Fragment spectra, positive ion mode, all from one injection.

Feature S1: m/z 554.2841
moz:121.0640 h:1
moz:164.1066 h:98 ann:C10H14NO+
moz:165.1100 h:5
moz:206.1171 h:100 ann:C12H16NO2+
moz:207.1204 h:6
moz:234.1119 h:48 ann:C13H16NO3+
moz:235.1153 h:3
Tentative composition C30H40N3O7+. Likely class: Carboxylic acids and derivatives. (p = 0.78). It comes off at 332 s.

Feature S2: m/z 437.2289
moz:69.0699 h:7 ann:C5H9+
moz:111.0438 h:7 ann:C6H7O2+
moz:221.0803 h:50 ann:C12H13O4+
moz:233.1532 h:8 ann:C15H21O2+
moz:253.0525 h:7
moz:259.0573 h:76 ann:C12H12NaO5+
moz:375.2284 h:91 ann:C24H32NaO2+
moz:376.2379 h:13
moz:419.2145 h:16
moz:437.2277 h:100 ann:precursor
Tentative composition C25H34NaO5+. (p = 0.77). It comes off at 322 s.

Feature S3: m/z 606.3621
moz:95.0854 h:7 ann:C7H11+
moz:100.1118 h:8
moz:157.0968 h:13
moz:194.1173 h:13 ann:C11H16NO2+
moz:270.1806 h:9
moz:349.2515 h:7 ann:C25H33O+
moz:367.2633 h:26 ann:C25H35O2+
moz:385.2728 h:100 ann:C25H37O3+
moz:386.2763 h:13
moz:403.2834 h:20 ann:C25H39O4+
Tentative composition C33H52NO9+. (p = 0.56). It comes off at 320 s.

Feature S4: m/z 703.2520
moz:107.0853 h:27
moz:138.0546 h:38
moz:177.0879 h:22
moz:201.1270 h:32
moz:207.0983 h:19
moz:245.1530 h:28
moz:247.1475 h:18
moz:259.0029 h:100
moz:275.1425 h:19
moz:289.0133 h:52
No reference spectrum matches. No confident formula. Low-mass fragments fit 138.0546 C7H8NO2+, 107.0853 C8H11+. It comes off at 329 s.

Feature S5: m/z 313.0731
moz:71.0490 h:35 ann:C4H7O+
moz:131.0159 h:13 ann:C5H7O2S+
moz:155.0157 h:36 ann:C7H7O2S+
moz:183.0105 h:10 ann:C8H7O3S+
moz:197.0263 h:32 ann:C9H9O3S+
moz:225.0210 h:100 ann:C10H9O4S+
moz:249.0574 h:22 ann:C13H13O3S+
moz:267.0679 h:18 ann:C13H15O4S+
moz:277.0523 h:43 ann:C14H13O4S+
moz:295.0626 h:53 ann:C14H15O5S+
Ion C14H17O6S+, likely [M+H]+ of C14H16O6S; structure open. (p = 0.81). It comes off at 329 s.

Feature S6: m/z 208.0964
moz:84.9595 h:33
moz:120.0806 h:20 ann:C8H10N+
moz:147.1165 h:58
moz:148.0390 h:42 ann:C8H6NO2+
moz:148.0753 h:24 ann:C9H10NO+
moz:167.1063 h:40
moz:176.0703 h:60 ann:C10H10NO2+
moz:189.1270 h:17
moz:191.0699 h:26 ann:C11H11O3+
moz:208.0964 h:100 ann:precursor
Tentative composition C11H14NO3+. (p = 0.77). It comes off at 324 s.

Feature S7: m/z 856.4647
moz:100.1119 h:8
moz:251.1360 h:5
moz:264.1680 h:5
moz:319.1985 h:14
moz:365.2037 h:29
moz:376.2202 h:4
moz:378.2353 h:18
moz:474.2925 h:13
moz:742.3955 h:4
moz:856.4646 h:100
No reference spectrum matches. No confident formula. Low-mass fragments fit 100.1119 C6H14N+. It comes off at 320 s.

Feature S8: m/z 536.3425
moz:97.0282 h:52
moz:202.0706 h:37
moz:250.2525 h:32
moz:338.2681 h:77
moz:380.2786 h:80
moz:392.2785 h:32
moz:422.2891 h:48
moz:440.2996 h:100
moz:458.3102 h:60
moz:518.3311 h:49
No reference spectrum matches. Formula candidates: C26H50NO10+ 0.71. Top candidate: [M+H]+ of C26H49NO10. Assuming C26H50NO10+: peaks explained: 518.3311 C26H48NO9+, 458.3102 C24H44NO7+, 440.2996 C24H42NO6+, 422.2891 C24H40NO5+, 392.2785 C23H38NO4+, 338.2681 C20H36NO3+, 250.2525 C17H32N+, 202.0706 C8H12NO5+, 97.0282 C5H5O2+. Neutral losses: H2O to 518.3311. It comes off at 323 s.

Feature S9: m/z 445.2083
moz:143.0852 h:4 ann:C11H11+
moz:149.0320 h:4 ann:C5H6N2NaO2+
moz:188.1427 h:4 ann:C13H18N+
moz:267.1732 h:6 ann:C19H23O+
moz:270.0970 h:10 ann:C13H15N2NaO3+•
moz:285.1843 h:30 ann:C19H25O2+
moz:377.1458 h:7 ann:C20H22N2NaO4+
moz:409.2723 h:11
moz:427.2829 h:12
moz:445.2081 h:100 ann:precursor
Tentatively Alternarizine B, COc1ccc(CC2C(=O)NC(Cc3ccc(OCC=C(C)C)cc3)C(=O)N2C)cc1 or a related isomer (C25H30N2O4, [M+Na]+). Likely class: Carboxylic acids and derivatives. Another ion of the same compound would help confirm this. (p = 0.70). It comes off at 325 s.

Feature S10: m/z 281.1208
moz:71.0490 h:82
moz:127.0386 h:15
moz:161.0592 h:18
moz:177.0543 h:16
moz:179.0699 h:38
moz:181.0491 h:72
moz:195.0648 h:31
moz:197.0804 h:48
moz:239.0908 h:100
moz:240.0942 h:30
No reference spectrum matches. No confident formula. Low-mass fragments fit 127.0386 C6H7O3+, 71.0490 C4H7O+. It comes off at 331 s.

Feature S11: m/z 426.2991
moz:69.0698 h:6 ann:C5H9+
moz:81.0698 h:6 ann:C6H9+
moz:95.0854 h:7 ann:C7H11+
moz:107.0853 h:6 ann:C8H11+
moz:121.0645 h:18 ann:C8H9O+
moz:121.1009 h:6 ann:C9H13+
moz:122.0679 h:12
moz:357.1703 h:9
moz:384.2894 h:7 ann:C25H38NO2+
moz:426.2995 h:100 ann:precursor
Tentative composition C27H40NO3+. (p = 0.84). It comes off at 328 s.

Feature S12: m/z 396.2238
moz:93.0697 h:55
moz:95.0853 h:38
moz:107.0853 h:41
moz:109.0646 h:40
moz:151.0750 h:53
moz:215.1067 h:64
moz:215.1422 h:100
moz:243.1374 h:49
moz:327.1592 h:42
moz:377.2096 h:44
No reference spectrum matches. No confident formula. Low-mass fragments fit 109.0646 C7H9O+, 107.0853 C8H11+, 95.0853 C7H11+, 93.0697 C7H9+. It comes off at 330 s.

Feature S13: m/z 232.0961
moz:93.0697 h:5 ann:C7H9+
moz:95.0853 h:13 ann:C7H11+
moz:121.0646 h:6 ann:C8H9O+
moz:138.0183 h:89 ann:C6H4NO3+
moz:156.0287 h:100
moz:161.0956 h:5 ann:C11H13O+
moz:191.0699 h:5 ann:C11H11O3+
moz:204.1014 h:6 ann:C12H14NO2+
moz:215.0698 h:8 ann:C13H11O3+
moz:232.0967 h:12 ann:precursor
Tentative composition C13H14NO3+. (p = 0.63). It comes off at 328 s.
Ranked candidates for C13H13NO3 [M+H]+: C=C1NC(=O)C(C(=O)C=CC=CC=CC)=C1O (in silico) 13%; something else 87%

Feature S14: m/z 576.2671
moz:153.0393 h:16 ann:C4H9O6+
moz:164.1066 h:12 ann:C10H14NO+
moz:206.1171 h:10 ann:C12H16NO2+
moz:228.0990 h:12 ann:C12H15NNaO2+
moz:256.0938 h:53 ann:C13H15NNaO3+
moz:299.1359 h:10 ann:C15H20N2NaO3+
moz:329.1099 h:33 ann:C15H18N2NaO5+
moz:345.1412 h:51 ann:C16H22N2NaO5+
moz:401.1548 h:12 ann:C18H24N3NaO6+•
moz:576.2663 h:100 ann:precursor
Ion C30H39N3NaO7+, likely [M+Na]+ of C30H39N3O7; structure open. Another ion of the same compound would help confirm this. (p = 0.72). It comes off at 333 s.

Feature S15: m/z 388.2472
moz:81.0697 h:51 ann:C6H9+
moz:95.0853 h:50 ann:C7H11+
moz:107.0853 h:41 ann:C8H11+
moz:109.1010 h:44 ann:C8H13+
moz:113.0594 h:100 ann:C6H9O2+
moz:121.1009 h:33 ann:C9H13+
moz:241.1582 h:46 ann:C17H21O+
moz:307.2050 h:57 ann:C22H27O+
moz:335.1998 h:33 ann:C23H27O2+
moz:369.2771 h:58
Tentative composition C23H34NO4+. (p = 0.60). It comes off at 332 s.

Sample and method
Species: Alternaria
MS platform: Q Exactive
Preparation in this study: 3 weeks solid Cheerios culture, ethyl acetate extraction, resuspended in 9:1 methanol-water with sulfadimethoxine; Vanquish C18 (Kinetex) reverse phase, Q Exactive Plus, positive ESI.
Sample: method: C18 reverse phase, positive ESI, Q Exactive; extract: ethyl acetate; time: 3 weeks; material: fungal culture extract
Data set: Chemical and Genetic Fungal Diversity
Accession: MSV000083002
